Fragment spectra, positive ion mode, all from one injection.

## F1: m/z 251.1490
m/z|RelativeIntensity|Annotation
85.0291|1.00|C4H5O2+
98.9846|0.69|
145.0495|0.23|
127.0392|0.22|C6H7O3+
97.0289|0.21|C5H5O2+
69.0343|0.19|C4H5O+
136.0618|0.14|
61.0292|0.11|C2H5O2+
57.0344|0.09|C3H5O+
107.0496|0.09|C7H7O+
81.0342|0.08|C5H5O+
105.0702|0.08|C8H9+
79.0549|0.08|C6H7+
109.0289|0.08|C6H5O2+
81.0706|0.07|C6H9+
91.0394|0.07|C3H7O3+
107.0858|0.07|C8H11+
233.1539|0.06|
Call: C11H23O6+; most likely C11H22O6 as [M+H]+. No structure assigned. CE 27.5.
Candidates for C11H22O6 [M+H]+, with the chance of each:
- 0.07 pentyl glucoside, CCCCCOC1OC(CO)C(O)C(O)C1O
- 0.06 2-Methylbutyl beta-glucopyranoside, CCC(C)COC1OC(CO)C(O)C(O)C1O
- 0.05 6-(hydroxymethyl)-4-pentoxyoxane-2,3,5-triol, CCCCCOC1C(O)C(O)OC(CO)C1O
- 0.82 something else

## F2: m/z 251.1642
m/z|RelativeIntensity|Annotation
98.9847|1.00|
165.0911|0.95|C10H13O2+ loss of C5H10O
95.0860|0.63|C7H11+
251.1641|0.23|C15H23O3+ (precursor)
67.0550|0.23|C5H7+
111.0808|0.22|C7H11O+
93.0704|0.15|C7H9+
109.1015|0.14|C8H13+
119.0857|0.13|C9H11+
137.0963|0.13|C9H13O+
55.0550|0.10|C4H7+
97.0653|0.08|C6H9O+
91.0548|0.08|C7H7+
81.0706|0.08|C6H9+
95.0496|0.07|C6H7O+
105.0705|0.06|C8H9+
123.0807|0.06|C8H11O+
145.1011|0.06|C11H13+
Call: Ion formula C15H23O3+; adduct and structure open. CE 27.5.

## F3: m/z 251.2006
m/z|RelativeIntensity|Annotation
98.9847|1.00|
161.1326|0.59|C12H17+ loss of C4H10O2
159.1170|0.35|
105.0704|0.33|C8H9+
93.0705|0.32|C7H9+
109.1015|0.32|C8H13+
119.0858|0.27|C9H11+
145.1013|0.21|
81.0706|0.21|C6H9+
107.0860|0.18|C8H11+
67.0551|0.18|C5H7+
201.1641|0.17|C15H21+ loss of CH6O2
95.0861|0.16|C7H11+
69.0706|0.16|C5H9+
125.0964|0.15|C8H13O+
121.1013|0.15|C9H13+
133.1014|0.15|C10H13+
85.0654|0.12|C5H9O+
Call: Ion formula C16H27O2+; adduct and structure open. CE 27.5.

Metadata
Source given for the study: Schisandra chinensis
MS platform: Q Exactive
Dataset: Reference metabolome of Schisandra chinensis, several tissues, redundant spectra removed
